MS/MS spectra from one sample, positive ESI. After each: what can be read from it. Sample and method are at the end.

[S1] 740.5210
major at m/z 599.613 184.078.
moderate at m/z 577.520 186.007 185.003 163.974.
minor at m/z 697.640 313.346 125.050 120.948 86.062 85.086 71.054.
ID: Best ion formula, uncertain: C41H75NO8P+. Much of the strong signal is not assigned to this ion. Elutes at 1618 s.

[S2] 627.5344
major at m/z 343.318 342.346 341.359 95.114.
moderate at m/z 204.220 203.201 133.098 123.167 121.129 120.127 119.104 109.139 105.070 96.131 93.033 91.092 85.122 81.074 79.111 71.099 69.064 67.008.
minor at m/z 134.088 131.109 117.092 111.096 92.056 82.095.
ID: Ion formula C41H71O4+; adduct and structure open. A better scan would help confirm this. Much of the strong signal is not assigned to this ion. Elutes at 1620 s.

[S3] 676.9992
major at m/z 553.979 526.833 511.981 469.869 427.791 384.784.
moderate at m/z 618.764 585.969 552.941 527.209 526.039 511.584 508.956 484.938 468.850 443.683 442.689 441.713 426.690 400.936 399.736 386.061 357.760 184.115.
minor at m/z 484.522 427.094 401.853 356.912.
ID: Reads as inorganic or metal-containing ion. Confidence 0.65. Elutes at 1617 s.

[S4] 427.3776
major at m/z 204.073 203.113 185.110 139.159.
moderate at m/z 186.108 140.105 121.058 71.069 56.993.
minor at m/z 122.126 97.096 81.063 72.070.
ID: Ion formula C26H51O4+; adduct and structure open. A better scan would help confirm this. Much of the strong signal is not assigned to this ion. Elutes at 1623 s.

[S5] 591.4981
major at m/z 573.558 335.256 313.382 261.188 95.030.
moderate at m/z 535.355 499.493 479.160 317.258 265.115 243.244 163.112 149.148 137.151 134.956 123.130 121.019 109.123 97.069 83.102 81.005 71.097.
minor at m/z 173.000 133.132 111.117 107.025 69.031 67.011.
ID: Best ion formula, uncertain: C37H67O5+. Much of the strong signal is not assigned to this ion. Elutes at 1618 s.

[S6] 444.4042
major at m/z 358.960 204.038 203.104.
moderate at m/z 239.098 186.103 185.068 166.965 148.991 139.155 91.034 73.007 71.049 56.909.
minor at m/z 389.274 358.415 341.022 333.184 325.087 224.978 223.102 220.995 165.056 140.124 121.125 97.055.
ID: Best ion formula, uncertain: C26H54NO4+. A better scan would help confirm this. Much of the strong signal is not assigned to this ion. Elutes at 1621 s.

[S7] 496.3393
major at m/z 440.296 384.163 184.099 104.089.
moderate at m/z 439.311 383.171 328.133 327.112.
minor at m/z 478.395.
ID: Ion formula C24H51NO7P+; adduct and structure open. A better scan would help confirm this. Much of the strong signal is not assigned to this ion. Elutes at 1623 s.

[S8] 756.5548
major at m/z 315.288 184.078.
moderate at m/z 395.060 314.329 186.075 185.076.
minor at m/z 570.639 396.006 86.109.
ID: Ion formula C42H79NO8P+; adduct and structure open. Much of the strong signal is not assigned to this ion. Elutes at 1618 s.

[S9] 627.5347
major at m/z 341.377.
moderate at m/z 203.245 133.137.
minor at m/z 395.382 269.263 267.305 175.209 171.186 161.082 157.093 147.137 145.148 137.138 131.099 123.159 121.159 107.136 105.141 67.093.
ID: Best ion formula, uncertain: C41H71O4+. Confidence 0.64. Elutes at 1618 s.
Fragment ions: 341.377: C23H49O+; 147.137: C8H19O2+

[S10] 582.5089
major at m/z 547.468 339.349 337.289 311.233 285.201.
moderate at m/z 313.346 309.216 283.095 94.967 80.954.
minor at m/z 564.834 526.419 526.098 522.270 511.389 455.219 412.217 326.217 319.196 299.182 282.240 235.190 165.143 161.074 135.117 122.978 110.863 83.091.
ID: Best ion formula, uncertain: C35H68NO5+. Elutes at 1619 s.

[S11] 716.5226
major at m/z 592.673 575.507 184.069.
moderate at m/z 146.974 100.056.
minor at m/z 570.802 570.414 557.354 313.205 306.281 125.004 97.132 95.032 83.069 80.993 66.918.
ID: Ion formula C39H75NO8P+; adduct and structure open. Elutes at 1619 s.

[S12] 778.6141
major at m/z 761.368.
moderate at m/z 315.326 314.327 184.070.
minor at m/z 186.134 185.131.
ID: Best ion formula, uncertain: C42H86N2O8P+. The selected precursor is its M+1 isotope peak. Elutes at 1622 s.

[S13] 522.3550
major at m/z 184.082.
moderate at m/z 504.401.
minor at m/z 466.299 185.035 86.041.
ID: Ion formula C26H53NO7P+; adduct and structure open. A better scan would help confirm this. Elutes at 1622 s.

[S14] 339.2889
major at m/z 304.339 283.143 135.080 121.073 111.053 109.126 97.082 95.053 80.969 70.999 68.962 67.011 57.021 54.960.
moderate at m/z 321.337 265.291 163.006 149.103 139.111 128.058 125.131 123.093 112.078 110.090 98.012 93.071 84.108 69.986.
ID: No confident formula. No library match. Elutes at 1620 s.

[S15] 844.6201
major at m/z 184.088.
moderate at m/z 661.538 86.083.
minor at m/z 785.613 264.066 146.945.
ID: A weak lead: PC O-40:5, C48H88NO7P, [M+Na]+. This ion alone may not settle the call. Confidence 0.56. Elutes at 1619 s.

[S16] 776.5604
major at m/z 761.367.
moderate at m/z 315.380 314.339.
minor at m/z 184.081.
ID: Best ion formula, uncertain: C45H79NO7P+. A better scan would help confirm this. Much of the strong signal is not assigned to this ion. Elutes at 1618 s.

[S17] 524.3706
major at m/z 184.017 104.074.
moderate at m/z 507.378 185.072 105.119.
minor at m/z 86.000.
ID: Best ion formula, uncertain: C26H55NO7P+. A better scan would help confirm this. Elutes at 1618 s.

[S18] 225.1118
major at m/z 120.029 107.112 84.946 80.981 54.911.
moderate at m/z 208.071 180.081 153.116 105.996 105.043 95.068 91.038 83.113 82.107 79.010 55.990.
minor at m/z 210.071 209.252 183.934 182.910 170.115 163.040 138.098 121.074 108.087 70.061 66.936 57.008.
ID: Ion formula C12H17O4+; adduct and structure open. A better scan would help confirm this. Much of the strong signal is not assigned to this ion. Elutes at 1623 s.

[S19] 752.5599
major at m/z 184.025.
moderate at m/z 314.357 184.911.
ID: Best ion formula, uncertain: C43H79NO7P+. A better scan would help confirm this. Elutes at 1621 s.

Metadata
Species: Homo sapiens
Instrument: Orbitrap Eclipse
Run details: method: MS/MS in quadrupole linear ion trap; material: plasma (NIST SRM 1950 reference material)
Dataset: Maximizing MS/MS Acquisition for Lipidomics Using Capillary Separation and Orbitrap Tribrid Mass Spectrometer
